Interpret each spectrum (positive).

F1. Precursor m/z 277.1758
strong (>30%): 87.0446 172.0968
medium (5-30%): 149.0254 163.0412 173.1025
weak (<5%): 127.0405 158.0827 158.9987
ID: Best ion formula, uncertain: C12H25N2O5+. Confidence 0.90. It comes off at 68 s.
Assigned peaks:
  87.0446 C4H7O2+
  172.0968 C8H14NO3+

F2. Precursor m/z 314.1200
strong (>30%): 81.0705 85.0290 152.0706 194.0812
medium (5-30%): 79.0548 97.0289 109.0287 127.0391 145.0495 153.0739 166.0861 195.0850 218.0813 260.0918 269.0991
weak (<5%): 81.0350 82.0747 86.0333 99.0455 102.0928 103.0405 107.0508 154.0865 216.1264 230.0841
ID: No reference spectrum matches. Tentative formulas, best first: C18H17FNO3+, score 0.14. Small ions: 127.0391 C6H7O3+, 109.0287 C6H5O2+, 97.0289 C5H5O2+, 85.0290 C4H5O2+, 81.0705 C6H9+, 79.0548 C6H7+. It comes off at 65 s.

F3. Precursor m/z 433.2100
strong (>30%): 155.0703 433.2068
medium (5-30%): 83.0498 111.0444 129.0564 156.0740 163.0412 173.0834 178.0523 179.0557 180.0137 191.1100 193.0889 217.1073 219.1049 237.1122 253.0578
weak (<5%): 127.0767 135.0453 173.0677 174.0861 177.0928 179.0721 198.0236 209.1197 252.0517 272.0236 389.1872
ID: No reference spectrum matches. No formula scored well. Small ions: 111.0444 C6H7O2+, 83.0498 C5H7O+. It comes off at 70 s.

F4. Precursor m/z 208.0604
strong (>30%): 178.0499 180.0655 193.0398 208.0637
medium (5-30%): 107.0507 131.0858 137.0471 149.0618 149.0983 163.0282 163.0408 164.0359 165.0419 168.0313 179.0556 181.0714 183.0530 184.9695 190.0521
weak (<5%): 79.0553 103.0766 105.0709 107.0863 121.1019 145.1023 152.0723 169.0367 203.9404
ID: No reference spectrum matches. No formula scored well. Mass differences fit CO to 180.0655, CH2O to 178.0499. It comes off at 66 s.

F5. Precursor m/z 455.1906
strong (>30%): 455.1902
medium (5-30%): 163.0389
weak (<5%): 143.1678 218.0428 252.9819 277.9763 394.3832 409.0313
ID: [M+Na]+ of C20H32O10; best candidate, uncertain: 1,4,7,14,17,20-hexaoxacyclohexacosane-8,13,21,26-tetrone, O=C1CCCCC(=O)OCCOCCOC(=O)CCCCC(=O)OCCOCCO1. This ion alone may not settle the call. Confidence 0.57. It comes off at 67 s.
Assigned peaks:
  163.0389 C9H7O3+
  455.1902 precursor

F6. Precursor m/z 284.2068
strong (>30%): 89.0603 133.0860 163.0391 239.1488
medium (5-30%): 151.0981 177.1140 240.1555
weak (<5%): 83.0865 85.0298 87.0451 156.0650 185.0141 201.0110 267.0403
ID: [M+NH4]+ of C12H26O6; best candidate, uncertain: 3,6,9,12,15-Pentaoxaheptadecan-1-ol, CCOCCOCCOCCOCCOCCO. Class: Organooxygen compounds. Confidence 0.53. It comes off at 67 s.
Assigned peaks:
  87.0451 C4H7O2+
  89.0603 C4H9O2+
  133.0860 C6H13O3+
  239.1488 C10H23O6+
Structure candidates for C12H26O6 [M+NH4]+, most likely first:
  3,6,9,12,15-Pentaoxaheptadecan-1-ol, CCOCCOCCOCCOCCOCCO (0.53)
  none of these (0.47)

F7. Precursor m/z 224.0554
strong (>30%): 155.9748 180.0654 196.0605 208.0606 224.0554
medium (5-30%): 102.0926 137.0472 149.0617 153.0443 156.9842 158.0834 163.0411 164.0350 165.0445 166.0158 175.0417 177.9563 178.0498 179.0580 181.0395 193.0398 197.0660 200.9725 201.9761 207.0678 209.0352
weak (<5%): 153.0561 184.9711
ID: Best ion formula, uncertain: C10H10NO5+. It comes off at 69 s.

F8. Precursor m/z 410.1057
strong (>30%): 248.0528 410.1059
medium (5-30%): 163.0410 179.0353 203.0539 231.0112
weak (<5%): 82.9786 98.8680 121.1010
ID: Best ion formula, uncertain: C16H21NNaO10+. Confidence 0.66. It comes off at 68 s.
Assigned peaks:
  121.1010 C9H13+
  203.0539 C6H12NaO6+
  231.0112 C6H8NaO8+
  248.0528 C10H11NNaO5+
  410.1059 precursor

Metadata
Organism or sample type: Zea mays
Instrument: Q-Exactive
Method: Q-Exactive LC-MS/MS
Health: infected
Title: 3D-Maize I
Tags: Maize, Metabolomics, LC-MS/MS
